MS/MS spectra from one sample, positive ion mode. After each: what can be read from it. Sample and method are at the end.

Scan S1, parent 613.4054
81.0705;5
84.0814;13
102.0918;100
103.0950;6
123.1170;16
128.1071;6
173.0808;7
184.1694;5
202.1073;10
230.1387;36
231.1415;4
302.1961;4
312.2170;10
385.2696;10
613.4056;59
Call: C32H57N2O9+; most likely C32H56N2O9 as [M+H]+. No structure assigned. Likely class: Carboxylic acids and derivatives. Retention 2.4 min.
Ranked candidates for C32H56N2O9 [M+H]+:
  CCOC(=O)CCC(=O)OCCN1C(C)(C)CC(OC(=O)CCC(=O)OC2CC(C)(C)N(CCO)C(C)(C)C2)CC1(C)C (in silico) 0.16
  not listed 0.84
Peak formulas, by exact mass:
  81.0705 C6H9+
  84.0814 C5H10N+
  102.0918 C5H12NO+
  128.1071 C7H14NO+
  173.0808 C8H13O4+
  184.1694 C11H22NO+
  202.1073 C9H16NO4+
  230.1387 C11H20NO4+
  302.1961 C15H28NO5+
  312.2170 C17H30NO4+
  385.2696 C20H37N2O5+
  613.4056 C32H57N2O9+ (precursor)

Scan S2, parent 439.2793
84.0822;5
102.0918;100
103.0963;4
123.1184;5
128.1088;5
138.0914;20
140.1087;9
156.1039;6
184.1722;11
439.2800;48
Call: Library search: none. Formula: undetermined. Fragments with one fitting formula: 138.0914 C8H12NO+, 102.0918 C5H12NO+. Retention 2.4 min.

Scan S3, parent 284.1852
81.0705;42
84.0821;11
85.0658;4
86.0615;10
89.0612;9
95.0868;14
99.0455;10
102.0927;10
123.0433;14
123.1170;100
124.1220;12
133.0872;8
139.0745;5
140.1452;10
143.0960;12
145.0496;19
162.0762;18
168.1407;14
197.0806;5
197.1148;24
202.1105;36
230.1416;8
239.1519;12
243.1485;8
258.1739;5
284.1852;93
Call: Best ion formula, uncertain: C15H26NO4+. Another ion of the same compound would help confirm this. Retention 2.4 min.
Peak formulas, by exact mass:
  81.0705 C6H9+
  85.0658 C5H9O+
  145.0496 C6H9O4+
  162.0762 C6H12NO4+
  197.0806 C10H13O4+ (C5H13N lost)
  239.1519 C13H21NO3+•
  284.1852 C15H26NO4+ (precursor)

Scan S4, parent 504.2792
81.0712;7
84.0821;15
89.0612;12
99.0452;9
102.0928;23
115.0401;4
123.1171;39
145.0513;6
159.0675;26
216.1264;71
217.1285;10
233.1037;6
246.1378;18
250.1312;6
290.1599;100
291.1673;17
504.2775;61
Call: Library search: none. Formula: undetermined. Fragments with one fitting formula: 145.0513 C7H5N4+. Retention 2.5 min.

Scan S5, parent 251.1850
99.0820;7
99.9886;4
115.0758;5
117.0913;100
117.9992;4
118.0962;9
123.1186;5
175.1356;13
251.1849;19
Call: C12H27O5+; most likely C12H26O5 as [M+H]+. No structure assigned. This scan alone may not settle the call. Retention 2.5 min.
Peak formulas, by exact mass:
  115.0758 C6H11O2+
  117.0913 C6H13O2+
  251.1849 C12H27O5+ (precursor)

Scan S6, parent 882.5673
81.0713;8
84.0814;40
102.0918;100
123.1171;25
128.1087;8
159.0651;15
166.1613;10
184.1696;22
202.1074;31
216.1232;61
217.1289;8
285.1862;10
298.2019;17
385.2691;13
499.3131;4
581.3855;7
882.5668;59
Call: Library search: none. Formula: undetermined. Fragments with one fitting formula: 102.0918 C5H12NO+, 84.0814 C5H10N+. Commonly read as 84.0814 (lysine or pipecolate immonium), though other structures fit. Retention 2.5 min.

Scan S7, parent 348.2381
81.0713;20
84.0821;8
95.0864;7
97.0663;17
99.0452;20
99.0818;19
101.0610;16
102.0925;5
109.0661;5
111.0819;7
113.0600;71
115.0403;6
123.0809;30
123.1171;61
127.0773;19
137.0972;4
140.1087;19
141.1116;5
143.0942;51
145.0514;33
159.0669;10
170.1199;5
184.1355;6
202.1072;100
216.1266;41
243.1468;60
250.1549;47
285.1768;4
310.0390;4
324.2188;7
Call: C17H34NO6+; most likely C17H33NO6 as [M+H]+. No structure assigned. This scan alone may not settle the call. Retention 2.5 min.
Peak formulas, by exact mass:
  95.0864 C7H11+
  99.0452 C5H7O2+
  102.0925 C5H12NO+
  109.0661 C7H9O+
  113.0600 C6H9O2+
  115.0403 C5H7O3+
  123.0809 C8H11O+
  137.0972 C9H13O+
  202.1072 C9H16NO4+

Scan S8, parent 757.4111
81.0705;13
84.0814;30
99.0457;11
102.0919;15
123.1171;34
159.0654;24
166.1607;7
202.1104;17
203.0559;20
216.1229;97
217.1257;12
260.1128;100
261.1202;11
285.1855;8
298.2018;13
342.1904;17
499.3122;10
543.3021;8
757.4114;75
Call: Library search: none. Formula: undetermined. Fragments with one fitting formula: 102.0919 C5H12NO+, 84.0814 C5H10N+, 81.0705 C6H9+. Commonly read as 84.0814 (lysine or pipecolate immonium), though other structures fit. Retention 2.5 min.

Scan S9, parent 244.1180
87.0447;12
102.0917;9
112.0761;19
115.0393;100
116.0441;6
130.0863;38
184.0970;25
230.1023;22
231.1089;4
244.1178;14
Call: Best ion formula, uncertain: C11H18NO5+. Retention 2.5 min.
Ranked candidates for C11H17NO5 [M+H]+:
  COC(=O)CCC(=O)N1C(=O)OCC1C(C)C 0.16
  not listed 0.84
Peak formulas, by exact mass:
  87.0447 C4H7O2+
  102.0917 C5H12NO+
  112.0761 C6H10NO+
  115.0393 C5H7O3+
  130.0863 C6H12NO2+
  184.0970 C9H14NO3+ (C2H4O2 lost)
  230.1023 C10H16NO5+ (CH2 lost)
  244.1178 C11H18NO5+ (precursor)

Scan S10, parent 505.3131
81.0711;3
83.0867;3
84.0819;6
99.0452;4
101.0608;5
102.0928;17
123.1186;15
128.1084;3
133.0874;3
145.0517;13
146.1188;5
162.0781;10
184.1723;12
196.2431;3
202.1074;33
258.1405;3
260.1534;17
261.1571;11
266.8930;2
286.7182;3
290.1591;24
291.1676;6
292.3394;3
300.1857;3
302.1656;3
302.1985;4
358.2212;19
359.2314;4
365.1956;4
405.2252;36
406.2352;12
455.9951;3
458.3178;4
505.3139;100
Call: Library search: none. Formula: undetermined. Fragments with one fitting formula: 162.0781 C7H8N5+, 145.0517 C7H5N4+. Retention 2.5 min.

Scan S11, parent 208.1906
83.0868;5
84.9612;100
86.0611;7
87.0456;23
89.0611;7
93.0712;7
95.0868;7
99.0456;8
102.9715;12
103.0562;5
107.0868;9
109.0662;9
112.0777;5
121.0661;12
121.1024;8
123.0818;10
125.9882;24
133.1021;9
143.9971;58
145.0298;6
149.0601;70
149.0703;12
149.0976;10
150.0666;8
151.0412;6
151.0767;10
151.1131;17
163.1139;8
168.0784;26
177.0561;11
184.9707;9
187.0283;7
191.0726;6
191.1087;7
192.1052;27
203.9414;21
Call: Best ion formula, uncertain: C10H26NO3+. The call may need more than this one scan. Some main peaks are unassigned, so the spectrum may be mixed. Retention 2.6 min.

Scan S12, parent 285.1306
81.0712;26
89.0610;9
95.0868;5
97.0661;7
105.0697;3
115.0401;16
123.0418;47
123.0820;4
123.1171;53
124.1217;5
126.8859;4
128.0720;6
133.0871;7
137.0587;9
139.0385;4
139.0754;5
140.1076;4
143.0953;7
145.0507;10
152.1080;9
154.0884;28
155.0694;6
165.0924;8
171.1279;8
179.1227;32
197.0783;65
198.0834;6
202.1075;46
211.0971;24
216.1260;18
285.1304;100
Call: Best ion formula, uncertain: C12H22NaO6+. This scan alone may not settle the call. Retention 2.6 min.
Peak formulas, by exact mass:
  89.0610 C4H9O2+
  95.0868 C7H11+
  97.0661 C6H9O+
  105.0697 C8H9+
  115.0401 C5H7O3+
  123.0418 C5H8NaO2+
  133.0871 C6H13O3+
  137.0587 C6H10NaO2+
  139.0385 C7H7O3+
  139.0754 C8H11O2+
  145.0507 C6H9O4+
  165.0924 C10H13O2+
  197.0783 C8H14NaO4+ (C4H8O2 lost)
  211.0971 C11H15O4+ (CH7NaO2 lost)
  285.1304 C12H22NaO6+ (precursor)

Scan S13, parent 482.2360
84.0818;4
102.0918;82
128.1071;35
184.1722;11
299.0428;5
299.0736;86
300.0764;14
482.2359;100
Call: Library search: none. Formula candidates: C22H37NNaO9+ (score 0.28, explains 54%); C28H36NO4S+ (score 0.19, explains 48%). Fragments with one fitting formula: 128.1071 C7H14NO+, 102.0918 C5H12NO+. Retention 2.6 min.

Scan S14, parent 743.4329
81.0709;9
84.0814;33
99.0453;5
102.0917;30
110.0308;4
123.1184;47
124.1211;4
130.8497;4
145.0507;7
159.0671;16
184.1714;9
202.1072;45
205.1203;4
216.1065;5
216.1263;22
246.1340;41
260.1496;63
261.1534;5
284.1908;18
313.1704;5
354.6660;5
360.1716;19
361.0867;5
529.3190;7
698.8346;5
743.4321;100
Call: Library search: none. Formula: undetermined. Fragments with one fitting formula: 159.0671 C8H7N4+, 102.0917 C5H12NO+, 84.0814 C5H10N+. Commonly read as 84.0814 (lysine or pipecolate immonium), though other structures fit. Retention 2.6 min.

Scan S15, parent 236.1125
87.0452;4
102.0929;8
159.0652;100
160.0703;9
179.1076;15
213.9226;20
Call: [M+NH4]+ of C9H14O6, probably triacetin, CC(=O)OCC(COC(C)=O)OC(C)=O. Retention 2.6 min.
Ranked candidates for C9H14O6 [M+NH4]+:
  triacetin, CC(=O)OCC(COC(C)=O)OC(C)=O 0.72
  1,1-diacetyloxypropan-2-yl acetate, CC(=O)OC(C)C(OC(C)=O)OC(C)=O 0.10
  not listed 0.18
Peak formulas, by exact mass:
  87.0452 C4H7O2+
  159.0652 C7H11O4+ (C2H7NO2 lost)

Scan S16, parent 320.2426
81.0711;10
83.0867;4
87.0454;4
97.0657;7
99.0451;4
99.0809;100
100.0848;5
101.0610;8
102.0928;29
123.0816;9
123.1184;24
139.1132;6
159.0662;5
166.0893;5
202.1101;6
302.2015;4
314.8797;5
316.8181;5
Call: Best ion formula, uncertain: C16H34NO5+. This scan alone may not settle the call. Retention 2.6 min.
Peak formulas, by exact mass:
  81.0711 C6H9+
  83.0867 C6H11+
  97.0657 C6H9O+
  99.0451 C5H7O2+
  99.0809 C6H11O+
  123.0816 C8H11O+
  139.1132 C9H15O+
  159.0662 C7H11O4+

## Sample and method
Listed for the study as a whole: Homo sapiens, environmental samples
MS platform: Orbitrap (Q-Exactive)
Study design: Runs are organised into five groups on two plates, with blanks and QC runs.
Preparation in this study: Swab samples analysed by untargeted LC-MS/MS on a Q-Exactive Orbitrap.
This injection: material: swab
